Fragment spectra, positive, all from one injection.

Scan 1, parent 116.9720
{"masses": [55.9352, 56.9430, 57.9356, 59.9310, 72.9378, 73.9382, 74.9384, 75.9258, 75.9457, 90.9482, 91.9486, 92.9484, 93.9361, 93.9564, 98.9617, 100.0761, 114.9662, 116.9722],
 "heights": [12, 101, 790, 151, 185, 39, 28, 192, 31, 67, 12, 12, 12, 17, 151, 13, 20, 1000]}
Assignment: Likely inorganic or metal-containing ion. Elutes at 2.1 min.

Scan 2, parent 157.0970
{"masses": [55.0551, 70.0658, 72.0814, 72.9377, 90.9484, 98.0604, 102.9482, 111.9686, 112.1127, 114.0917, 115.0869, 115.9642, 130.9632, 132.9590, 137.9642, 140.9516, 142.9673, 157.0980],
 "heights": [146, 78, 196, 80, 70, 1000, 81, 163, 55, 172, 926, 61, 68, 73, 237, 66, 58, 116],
 "label": ["C4H7+ (loss of C3H6N2O2)", "C4H8N+ (loss of C3H5NO2)", "C4H10N+ (loss of C3H3NO2)", "", "", "C5H8NO+ (loss of C2H5NO)", "", "", "", "C6H12NO+ (loss of HNCO)", "C5H11N2O+ (loss of C2H2O)", "", "", "", "", "", "", "precursor"]}
Assignment: Likely formula C7H12N2O2 ([M+H]+, ion C7H13N2O2+). Elutes at 2.2 min.

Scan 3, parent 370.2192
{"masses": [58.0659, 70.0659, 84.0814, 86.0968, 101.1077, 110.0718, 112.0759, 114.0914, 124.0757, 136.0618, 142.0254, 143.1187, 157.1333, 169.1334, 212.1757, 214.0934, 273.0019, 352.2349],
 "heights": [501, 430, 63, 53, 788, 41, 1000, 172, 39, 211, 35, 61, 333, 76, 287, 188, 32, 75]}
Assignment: By mass alone: 143.1187 C7H15N2O+, 136.0618 C5H6N5+, 114.0914 C6H12NO+, 112.0759 C6H10NO+, 101.1077 C5H13N2+, 86.0968 C5H12N+, 84.0814 C5H10N+, 70.0659 C4H8N+. Elutes at 2.2 min.

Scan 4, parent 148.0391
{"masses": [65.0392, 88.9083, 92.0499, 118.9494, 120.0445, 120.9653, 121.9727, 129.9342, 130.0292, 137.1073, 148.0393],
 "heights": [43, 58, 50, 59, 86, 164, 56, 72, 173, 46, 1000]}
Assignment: Composition C8H6NO2+; not identified further. Elutes at 2.2 min.

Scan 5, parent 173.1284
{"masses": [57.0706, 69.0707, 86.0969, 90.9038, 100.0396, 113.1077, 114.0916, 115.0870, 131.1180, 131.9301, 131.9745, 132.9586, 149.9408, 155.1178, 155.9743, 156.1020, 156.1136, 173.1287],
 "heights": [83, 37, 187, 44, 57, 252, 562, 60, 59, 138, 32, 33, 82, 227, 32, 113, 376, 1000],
 "label": ["C4H9+ (loss of C4H8N2O2)", "C5H9+ (loss of C3H8N2O2)", "C5H12N+ (loss of C3H5NO2)", "", "C4H6NO2+ (loss of C4H11N)", "C6H13N2+ (loss of C2H4O2)", "C6H12NO+ (loss of C2H5NO)", "C5H11N2O+ (loss of C3H6O)", "C6H15N2O+ (loss of C2H2O)", "", "", "", "", "C8H15N2O+ (loss of H2O)", "", "C8H14NO2+ (loss of NH3)", "", "precursor"]}
Assignment: Likely formula C8H16N2O2 ([M+H]+, ion C8H17N2O2+). Elutes at 2.2 min.
Ranked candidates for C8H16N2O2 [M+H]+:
  0.12 CC(=O)C(=O)NCCCCCN (in silico)
  0.04 N-(4-aminobutyl)-3-oxobutanamide, CC(=O)CC(=O)NCCCCN
  0.84 none of these

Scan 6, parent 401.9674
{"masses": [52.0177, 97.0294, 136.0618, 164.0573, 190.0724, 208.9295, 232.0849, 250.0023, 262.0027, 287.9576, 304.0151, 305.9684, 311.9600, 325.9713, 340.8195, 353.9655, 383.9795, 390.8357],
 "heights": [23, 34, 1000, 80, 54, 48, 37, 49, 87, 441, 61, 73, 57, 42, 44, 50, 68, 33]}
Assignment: By mass alone: 164.0573 C6H6N5O+, 136.0618 C5H6N5+. Elutes at 2.2 min.

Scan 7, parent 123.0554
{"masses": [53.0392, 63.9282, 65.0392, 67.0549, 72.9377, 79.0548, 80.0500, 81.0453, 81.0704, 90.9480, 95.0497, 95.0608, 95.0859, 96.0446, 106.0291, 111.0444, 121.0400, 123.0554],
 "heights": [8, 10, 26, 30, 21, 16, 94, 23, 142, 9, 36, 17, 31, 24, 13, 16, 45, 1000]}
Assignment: Composition C6H7N2O+; not identified further. Elutes at 2.2 min.

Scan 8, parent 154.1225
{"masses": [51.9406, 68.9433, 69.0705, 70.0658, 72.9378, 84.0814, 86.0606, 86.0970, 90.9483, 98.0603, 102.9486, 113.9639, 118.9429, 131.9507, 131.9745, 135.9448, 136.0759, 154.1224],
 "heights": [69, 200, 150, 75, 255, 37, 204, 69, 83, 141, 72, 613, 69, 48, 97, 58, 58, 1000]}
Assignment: Likely formula C9H15NO ([M+H]+, ion C9H16NO+). Elutes at 2.2 min.

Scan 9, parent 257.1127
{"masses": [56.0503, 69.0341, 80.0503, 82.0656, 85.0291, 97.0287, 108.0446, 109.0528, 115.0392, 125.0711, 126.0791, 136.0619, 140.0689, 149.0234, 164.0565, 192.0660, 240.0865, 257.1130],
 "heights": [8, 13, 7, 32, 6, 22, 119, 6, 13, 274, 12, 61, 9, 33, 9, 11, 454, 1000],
 "label": ["", "", "", "C5H8N+ (loss of C6H9NO5)", "", "C5H5O2+ (loss of C6H12N2O3)", "C6H6NO+ (loss of C5H11NO4)", "", "", "C6H9N2O+ (loss of C5H8O4)", "", "", "", "C8H5O3+ (loss of C3H12N2O2)", "", "", "C11H14NO5+ (loss of NH3)", "precursor"]}
Assignment: Tentatively 1-(beta-Ribofuranosyl)-1,4-dihydronicotinamide, NC(=O)C1=CN(C2OC(CO)C(O)C2O)C=CC1 (C11H16N2O5, [M+H]+). Elutes at 2.2 min.
Ranked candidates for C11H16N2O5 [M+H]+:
  0.58 1-(beta-Ribofuranosyl)-1,4-dihydronicotinamide, NC(=O)C1=CN(C2OC(CO)C(O)C2O)C=CC1
  0.03 NC(=O)C1=CN(C2(O)COC(CO)C2O)C=CC1
  0.39 none of these

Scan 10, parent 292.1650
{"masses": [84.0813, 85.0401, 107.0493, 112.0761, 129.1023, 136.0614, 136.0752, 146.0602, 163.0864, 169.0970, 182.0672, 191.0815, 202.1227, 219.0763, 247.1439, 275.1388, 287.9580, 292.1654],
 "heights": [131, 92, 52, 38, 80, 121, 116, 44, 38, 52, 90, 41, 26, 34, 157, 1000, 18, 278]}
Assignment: Likely formula C15H21N3O3 ([M+H]+, ion C15H22N3O3+). Elutes at 2.2 min.

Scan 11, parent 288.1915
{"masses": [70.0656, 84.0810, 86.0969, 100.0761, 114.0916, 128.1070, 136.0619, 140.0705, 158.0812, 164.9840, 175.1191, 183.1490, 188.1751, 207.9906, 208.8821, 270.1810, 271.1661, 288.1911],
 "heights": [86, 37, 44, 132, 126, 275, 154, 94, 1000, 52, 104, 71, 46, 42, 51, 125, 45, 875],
 "label": ["C4H8N+", "", "C5H12N+", "C5H10NO+ (loss of C8H16N2O3)", "C6H12NO+ (loss of C7H14N2O3)", "C7H14NO+ (loss of C6H12N2O3)", "", "C7H10NO2+ (loss of C6H16N2O2)", "C7H12NO3+ (loss of C6H14N2O)", "", "", "C10H19N2O+ (loss of C3H7NO3)", "", "", "", "", "C13H23N2O4+ (loss of NH3)", "precursor"]}
Assignment: Tentatively N1-succinyl,N8-acetylspermidine, CC(=O)NCCCCNCCCNC(=O)CCC(=O)O (C13H25N3O4, [M+H]+). Elutes at 2.3 min.
Ranked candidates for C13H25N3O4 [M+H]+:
  0.56 N1-succinyl,N8-acetylspermidine, CC(=O)NCCCCNCCCNC(=O)CCC(=O)O
  0.10 N1-acetyl,N8-succinylspermidine, CC(=O)NCCCNCCCCNC(=O)CCC(=O)O
  0.34 none of these

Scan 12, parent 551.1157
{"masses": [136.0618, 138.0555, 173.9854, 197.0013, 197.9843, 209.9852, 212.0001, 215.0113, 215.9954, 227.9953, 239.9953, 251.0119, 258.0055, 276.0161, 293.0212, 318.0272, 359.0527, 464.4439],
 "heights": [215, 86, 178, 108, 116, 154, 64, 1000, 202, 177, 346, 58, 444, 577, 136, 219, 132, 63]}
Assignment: By mass alone: 138.0555 C7H8NO2+, 136.0618 C5H6N5+. Elutes at 2.3 min.

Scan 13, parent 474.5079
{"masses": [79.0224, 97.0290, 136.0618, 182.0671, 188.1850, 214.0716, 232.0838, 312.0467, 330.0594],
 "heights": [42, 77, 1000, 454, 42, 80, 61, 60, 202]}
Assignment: By mass alone: 136.0618 C5H6N5+, 97.0290 C5H5O2+. Elutes at 2.3 min.

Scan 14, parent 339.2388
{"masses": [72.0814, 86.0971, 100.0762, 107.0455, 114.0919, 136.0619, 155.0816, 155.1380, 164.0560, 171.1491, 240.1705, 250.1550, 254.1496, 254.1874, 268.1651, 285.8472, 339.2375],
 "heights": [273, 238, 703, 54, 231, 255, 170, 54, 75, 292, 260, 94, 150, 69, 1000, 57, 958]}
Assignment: By mass alone: 155.0816 C7H11N2O2+, 136.0619 C5H6N5+, 114.0919 C6H12NO+, 100.0762 C5H10NO+, 86.0971 C5H12N+, 72.0814 C4H10N+. Elutes at 2.3 min.

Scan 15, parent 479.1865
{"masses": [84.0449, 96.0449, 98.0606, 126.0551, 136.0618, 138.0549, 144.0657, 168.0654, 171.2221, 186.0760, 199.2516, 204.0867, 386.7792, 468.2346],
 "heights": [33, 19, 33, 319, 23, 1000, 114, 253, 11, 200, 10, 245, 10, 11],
 "label": ["", "", "", "C6H8NO2+", "", "C7H8NO2+", "C6H10NO3+", "C8H10NO3+", "", "C8H12NO4+", "", "C8H14NO5+", "", ""]}
Assignment: [M+H-H2O]+ of C19H32N2O13; probably (NAG)(NAM)-None, CC(=O)NC1C(OC2C(CO)OC(O)C(NC(C)=O)C2OC(C)C(=O)O)OC(CO)C(O)C1O or a near isomer. Likely class: Organooxygen compounds. Elutes at 2.3 min.
Ranked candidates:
  0.48 (NAG)(NAM)-None, CC(=O)NC1C(OC2C(CO)OC(O)C(NC(C)=O)C2OC(C)C(=O)O)OC(CO)C(O)C1O as [M+H-H2O]+
  0.07 (NAG)(anNAM)-None, CC(=O)NC1C(OC2C3COC(O3)C(NC(C)=O)C2OC(C)C(=O)O)OC(CO)C(O)C1O as [M+H]+
  0.07 beta-MurNAc-(1->4)-GlcpNAc, CC(=O)NC1C(O)OC(CO)C(OC2OC(CO)C(O)C(OC(C)C(=O)O)C2NC(C)=O)C1O as [M+H-H2O]+
  0.03 CC(=O)NC1C(OC(=O)C(C)OC2C(O)C(CO)OC(O)C2NC(C)=O)OC(CO)C(O)C1O as [M+H-H2O]+
  0.35 none of these

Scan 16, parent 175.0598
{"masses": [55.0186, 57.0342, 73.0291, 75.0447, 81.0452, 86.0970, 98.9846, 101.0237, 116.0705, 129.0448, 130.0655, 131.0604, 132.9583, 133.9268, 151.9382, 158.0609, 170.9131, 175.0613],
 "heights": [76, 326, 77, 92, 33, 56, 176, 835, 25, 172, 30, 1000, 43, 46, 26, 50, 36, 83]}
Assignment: Ion formula probably C7H11O5+. Elutes at 2.3 min.

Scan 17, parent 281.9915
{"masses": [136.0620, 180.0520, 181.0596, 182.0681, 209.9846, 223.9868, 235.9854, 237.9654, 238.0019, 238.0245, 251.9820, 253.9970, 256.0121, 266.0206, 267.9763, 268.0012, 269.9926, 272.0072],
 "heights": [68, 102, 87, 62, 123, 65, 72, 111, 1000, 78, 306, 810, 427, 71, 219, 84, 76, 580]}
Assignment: Mass differences fit CO to 253.9970, CH2O to 251.9820, CO2 to 238.0019. Elutes at 2.3 min.

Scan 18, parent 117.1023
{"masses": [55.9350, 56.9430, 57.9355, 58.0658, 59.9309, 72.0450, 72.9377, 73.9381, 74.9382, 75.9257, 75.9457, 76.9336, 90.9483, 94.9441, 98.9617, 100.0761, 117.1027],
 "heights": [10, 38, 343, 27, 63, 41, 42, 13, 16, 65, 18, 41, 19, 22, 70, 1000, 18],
 "label": ["", "", "", "", "", "C3H6NO+ (loss of C2H7N)", "", "", "", "", "", "", "", "", "", "C5H10NO+ (loss of NH3)", "precursor"]}
Assignment: Ion formula probably C5H13N2O+. May be an in-source fragment. Elutes at 2.3 min.

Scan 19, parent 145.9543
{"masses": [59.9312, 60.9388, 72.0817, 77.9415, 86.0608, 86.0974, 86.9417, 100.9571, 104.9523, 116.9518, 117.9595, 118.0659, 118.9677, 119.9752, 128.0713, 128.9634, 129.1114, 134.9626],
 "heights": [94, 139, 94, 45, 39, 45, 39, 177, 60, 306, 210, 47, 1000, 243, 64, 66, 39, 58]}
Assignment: Likely inorganic or metal-containing ion. Elutes at 2.3 min.

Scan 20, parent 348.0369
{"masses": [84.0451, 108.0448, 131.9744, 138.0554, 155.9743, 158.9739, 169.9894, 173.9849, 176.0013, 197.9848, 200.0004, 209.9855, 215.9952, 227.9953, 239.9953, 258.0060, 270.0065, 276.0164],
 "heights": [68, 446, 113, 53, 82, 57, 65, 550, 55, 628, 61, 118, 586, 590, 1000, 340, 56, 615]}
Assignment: Mass differences fit C5H8O4 to 215.9952. By mass alone: 138.0554 C7H8NO2+, 108.0448 C6H6NO+, 84.0451 C4H6NO+. Formula candidates: C10H17NNaO7P2+, score 0.26. Elutes at 2.3 min.

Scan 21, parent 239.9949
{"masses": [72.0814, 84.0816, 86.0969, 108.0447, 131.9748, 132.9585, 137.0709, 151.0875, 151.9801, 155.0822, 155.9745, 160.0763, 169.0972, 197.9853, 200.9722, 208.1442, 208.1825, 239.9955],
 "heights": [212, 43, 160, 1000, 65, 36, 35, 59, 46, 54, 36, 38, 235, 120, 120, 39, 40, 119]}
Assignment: Mass differences fit C2H2O to 197.9853. Elutes at 2.3 min.

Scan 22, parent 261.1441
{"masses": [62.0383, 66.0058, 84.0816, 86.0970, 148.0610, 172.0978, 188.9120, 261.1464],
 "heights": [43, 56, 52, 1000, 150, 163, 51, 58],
 "label": ["", "", "C5H10N+ (loss of C6H11NO5)", "C5H12N+ (loss of C6H9NO5)", "C5H10NO4+ (loss of C6H11NO)", "C8H14NO3+ (loss of C3H7NO2)", "", "precursor"]}
Assignment: [M+H]+ of C11H20N2O5; probably Leu-Glu, CC(C)CC(N)C(=O)NC(CCC(=O)O)C(=O)O or a near isomer. Likely class: Carboxylic acids and derivatives. Elutes at 2.3 min.
Ranked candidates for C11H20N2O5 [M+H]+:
  0.85 Leu-Glu, CC(C)CC(N)C(=O)NC(CCC(=O)O)C(=O)O
  0.15 none of these

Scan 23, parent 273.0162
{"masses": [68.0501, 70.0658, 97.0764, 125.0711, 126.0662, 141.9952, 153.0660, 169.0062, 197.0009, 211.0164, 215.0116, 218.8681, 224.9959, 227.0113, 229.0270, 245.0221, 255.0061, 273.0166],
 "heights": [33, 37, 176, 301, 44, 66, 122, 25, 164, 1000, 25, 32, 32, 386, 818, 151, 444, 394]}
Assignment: Mass differences fit H2O to 255.0061, CO to 245.0221, CO2 to 229.0270, CH2O2 to 227.0113. By mass alone: 153.0660 C7H9N2O2+. Formula candidates: C11H10ClO6+, score 0.13. Elutes at 2.4 min.

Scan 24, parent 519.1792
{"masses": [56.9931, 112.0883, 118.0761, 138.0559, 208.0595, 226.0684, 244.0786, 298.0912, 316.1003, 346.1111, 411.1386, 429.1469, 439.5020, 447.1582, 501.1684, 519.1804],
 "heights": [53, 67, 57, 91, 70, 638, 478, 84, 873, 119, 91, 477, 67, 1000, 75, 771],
 "label": ["", "", "", "C7H8NO2+", "C8H11NNaO4+", "C8H13NNaO5+", "", "C11H17NNaO7+", "C11H19NNaO8+", "C12H21NNaO9+ (loss of C7H11NO4)", "C16H24N2NaO9+ (loss of C3H8O4)", "", "", "", "", "precursor"]}
Assignment: Composition C19H32N2NaO13+; not identified further. Likely class: Organooxygen compounds. Elutes at 2.4 min.

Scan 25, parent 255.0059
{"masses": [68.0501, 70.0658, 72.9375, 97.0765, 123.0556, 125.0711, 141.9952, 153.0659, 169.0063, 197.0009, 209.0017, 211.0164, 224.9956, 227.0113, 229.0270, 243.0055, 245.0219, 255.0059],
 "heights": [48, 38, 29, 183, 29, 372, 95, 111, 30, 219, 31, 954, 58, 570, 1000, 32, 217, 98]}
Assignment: Likely iron adduct ion: FeC8H11N2O4+. Elutes at 2.4 min.

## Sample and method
Organism: Caenorhabditis elegans
Mass spectrometer: Q Exactive HF
Sample: method: MS2 acquisition: top5; genotype: wild type (N2); material: spent medium (exo-metabolome)
Data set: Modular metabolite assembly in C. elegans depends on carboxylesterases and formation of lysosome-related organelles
Tags: metabolomics, C. elegans, carboxylesterase, biosynthesis, Lysosome related organelles, Gut granules
